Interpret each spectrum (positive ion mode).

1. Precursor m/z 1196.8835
strong (>30%): 59.0497 [C3H7O+] 117.0911 [C6H13O2+]
medium (5-30%): 57.0340 [C3H5O+] 99.0805 [C6H11O+] 115.0755 [C6H11O2+] 175.1330 [C9H19O3+]
weak (<5%): 87.0442 101.0962 157.1225 233.1754
Interpretation: [M+NH4]+ of C60H122O21; best candidate, uncertain: CC(O)COC(C)COC(C)COC(C)COC(C)COC(C)COC(C)COC(C)COC(C)COC(C)COC(C)COC(C)COC(C)COC(C)COC(C)COC(C)COC(C)COC(C)COC(C)COC(C)CO. It comes off at 5.2 min.
Structure candidates for C60H122O21 [M+NH4]+, most likely first: CC(O)COC(C)COC(C)COC(C)COC(C)COC(C)COC(C)COC(C)COC(C)COC(C)COC(C)COC(C)COC(C)COC(C)COC(C)COC(C)COC(C)COC(C)COC(C)COC(C)CO (0.53); something else (0.47)

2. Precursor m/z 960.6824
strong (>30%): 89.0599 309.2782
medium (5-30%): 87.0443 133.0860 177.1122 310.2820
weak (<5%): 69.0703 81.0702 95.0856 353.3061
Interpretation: Low-mass fragments fit 89.0599 C4H9O2+, 87.0443 C4H7O2+. Commonly read as 89.0599 (polyethylene glycol unit), though other structures fit. It comes off at 5.2 min.

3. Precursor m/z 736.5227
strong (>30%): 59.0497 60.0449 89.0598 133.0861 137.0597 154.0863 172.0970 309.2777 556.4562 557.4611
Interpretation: Low-mass fragments fit 89.0598 C4H9O2+, 60.0449 C2H6NO+, 59.0497 C3H7O+. Commonly read as 89.0598 (polyethylene glycol unit), though other structures fit. It comes off at 5.2 min.

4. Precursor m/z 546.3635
strong (>30%): 223.0604 [C11H11O5+] 251.0550 [C12H11O6+] 269.0655 [C12H13O7+] 325.1281
medium (5-30%): 177.0547 [C10H9O3+] 179.0704 [C10H11O3+] 205.0497 [C11H9O4+] 207.0654 [C11H11O4+] 307.1168 381.1911
Interpretation: Likely formula C28H48O9 ([M+NH4]+, ion C28H52NO9+). It comes off at 5.2 min.

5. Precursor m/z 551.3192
strong (>30%): 551.3193 [C28H48NaO9+ (precursor)]
medium (5-30%): 57.0705 [C4H9+] 59.0497 [C3H7O+] 71.0859 [C5H11+] 89.0598 [C4H9O2+] 283.2629 [C18H35O2+] 449.2512 477.2462 [C24H38NaO8+ (loss of C4H10O)]
weak (<5%): 85.1013 [C6H13+] 95.0857 [C7H11+]
Interpretation: Likely formula C28H48O9 ([M+Na]+, ion C28H48NaO9+). It comes off at 5.2 min.

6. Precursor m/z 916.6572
strong (>30%): 89.0598 [C4H9O2+] 309.2783 [C20H37O2+]
medium (5-30%): 87.0441 [C4H7O2+] 133.0860 [C6H13O3+] 177.1121 [C8H17O4+] 310.2820
weak (<5%): 69.0702 [C5H9+] 81.0702 95.0855 353.3064
Interpretation: Likely CCCCCCCCC=CCCCCCCCC(=O)OCCOCCOCCOCCOCCOCCOCCOCCOCCOCCOCCOCCOCCOCCO or a close isomer (C46H90O16, [M+NH4]+). It comes off at 5.2 min.
Structure candidates for C46H90O16 [M+NH4]+, most likely first: CCCCCCCCC=CCCCCCCCC(=O)OCCOCCOCCOCCOCCOCCOCCOCCOCCOCCOCCOCCOCCOCCO (0.74); something else (0.26)

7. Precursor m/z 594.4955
strong (>30%): 73.0651 [C4H9O+]
medium (5-30%): 55.0548 [C4H7+] 57.0704 [C4H9+] 59.0497 [C3H7O+] 87.0441 [C4H7O2+] 89.0599 145.1223 [C8H17O2+] 180.9893 262.9942
weak (<5%): 133.0860
Interpretation: Best ion formula, uncertain: C32H68NO8+. It comes off at 5.2 min.
Structure candidates for C32H64O8 [M+NH4]+, most likely first: 1,6,11,16,21,26,31,36-octaoxacyclotetracontane, C1CCOCCCCOCCCCOCCCCOCCCCOCCCCOCCCCOCCCCOC1 (0.32); something else (0.68)

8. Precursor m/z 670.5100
strong (>30%): 89.0598 [C4H9O2+] 283.2627 [C18H35O2+]
medium (5-30%): 57.0704 [C4H9+] 59.0497 [C3H7O+] 71.0858 [C5H11+] 85.1014 [C6H13+] 87.0443 [C4H7O2+] 117.0912 [C6H13O2+] 133.0862 [C6H13O3+] 284.2660
Interpretation: Likely CCCCCCCCCCCCCCCC(=O)OCCOCCOCCOCCOCCOCCOCCOCCOCCO or a close isomer (C34H68O11, [M+NH4]+). It comes off at 5.2 min.
Structure candidates for C34H68O11 [M+NH4]+, most likely first: CCCCCCCCCCCCCCCC(=O)OCCOCCOCCOCCOCCOCCOCCOCCOCCO (0.74); something else (0.26)

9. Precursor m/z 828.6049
strong (>30%): 89.0598 [C4H9O2+] 309.2782 [C20H37O2+]
medium (5-30%): 133.0860 [C6H13O3+] 310.2816
weak (<5%): 69.0703 81.0701 83.0857 87.0442 [C4H7O2+] 95.0855 177.1123 [C8H17O4+]
Interpretation: [M+NH4]+ of C42H82O14; a weak lead is CCCCCCCCC=CCCCCCCCC(=O)OCCOCCOCCOCCOCCOCCOCCOCCOCCOCCOCCOCCO or something close to it. It comes off at 5.3 min.
Structure candidates for C42H82O14 [M+NH4]+, most likely first: CCCCCCCCC=CCCCCCCCC(=O)OCCOCCOCCOCCOCCOCCOCCOCCOCCOCCOCCOCCO (0.69); something else (0.31)

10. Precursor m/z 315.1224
strong (>30%): 149.0599 [C9H9O2+ (piece *CCOC(=O)c1ccccc1)]
medium (5-30%): 105.0336 [C7H5O+ benzoyl] 150.0632
Interpretation: Likely Diethylene glycol dibenzoate, O=C(OCCOCCOC(=O)c1ccccc1)c1ccccc1 (C18H18O5, [M+H]+). It comes off at 5.3 min.
Structure candidates for C18H18O5 [M+H]+, most likely first: Diethylene glycol dibenzoate, O=C(OCCOCCOC(=O)c1ccccc1)c1ccccc1 (0.84); something else (0.16)

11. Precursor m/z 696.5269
strong (>30%): 309.2783 [C20H37O2+]
medium (5-30%): 89.0598 [C4H9O2+] 133.0860 [C6H13O3+] 310.2816
weak (<5%): 69.0703 81.0701 83.0857 95.0856 97.1013 177.1123
Interpretation: [M+NH4]+ of C36H70O11; a weak lead is CCCCCCCCC=CCCCCCCCC(=O)OCCOCCOCCOCCOCCOCCOCCOCCOCCO or something close to it. It comes off at 5.3 min.
Structure candidates for C36H70O11 [M+NH4]+, most likely first: CCCCCCCCC=CCCCCCCCC(=O)OCCOCCOCCOCCOCCOCCOCCOCCOCCO (0.65); something else (0.35)

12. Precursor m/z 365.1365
strong (>30%): 103.0754 [C5H11O2+] 365.1362 [C20H22NaO5+ (precursor)]
medium (5-30%): 57.0704 [C4H9+] 59.0496 [C3H7O+] 71.0859 [C5H11+] 85.1012 [C6H13+] 89.0599 133.0858 165.1122 184.8889
Interpretation: [M+Na]+ of C20H22O5; a weak lead is Di(propylene glycol) dibenzoate, CC(COCC(C)OC(=O)c1ccccc1)OC(=O)c1ccccc1 or something close to it. This ion alone may not settle the call. It comes off at 5.3 min.

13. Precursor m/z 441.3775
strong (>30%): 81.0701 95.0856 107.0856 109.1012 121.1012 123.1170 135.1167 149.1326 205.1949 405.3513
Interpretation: Low-mass fragments fit 149.1326 C11H17+, 135.1167 C10H15+, 123.1170 C9H15+, 121.1012 C9H13+, 109.1012 C8H13+, 107.0856 C8H11+, 95.0856 C7H11+, 81.0701 C6H9+. It comes off at 5.3 min.

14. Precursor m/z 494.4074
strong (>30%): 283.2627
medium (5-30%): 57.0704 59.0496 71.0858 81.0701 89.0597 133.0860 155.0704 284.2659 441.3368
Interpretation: Best ion formula, uncertain: C26H56NO7+. Some main peaks are unassigned, so the spectrum may be mixed. It comes off at 5.3 min.

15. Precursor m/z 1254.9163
strong (>30%): 59.0497 [C3H7O+] 117.0911 [C6H13O2+]
medium (5-30%): 57.0340 [C3H5O+] 115.0754 [C6H11O2+] 175.1330 [C9H19O3+]
weak (<5%): 87.0443 99.0806 [C6H11O+] 101.0964 157.1226 233.1745
Interpretation: Likely CC(O)COC(C)COC(C)COC(C)COC(C)COC(C)COC(C)COC(C)COC(C)COC(C)COC(C)COC(C)COC(C)COC(C)COC(C)COC(C)COC(C)COC(C)COC(C)COC(C)COC(C)CO (C63H128O22, [M+NH4]+). It comes off at 5.3 min.
Structure candidates for C63H128O22 [M+NH4]+, most likely first: CC(O)COC(C)COC(C)COC(C)COC(C)COC(C)COC(C)COC(C)COC(C)COC(C)COC(C)COC(C)COC(C)COC(C)COC(C)COC(C)COC(C)COC(C)COC(C)COC(C)COC(C)CO (0.74); something else (0.26)

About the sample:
Species: Homo sapiens
Instrument: Q Exactive
Run details: material: arm skin swab; method: C18 reverse phase, positive ESI, Q Exactive; extract: ethanol-water (9:1); time: day 3
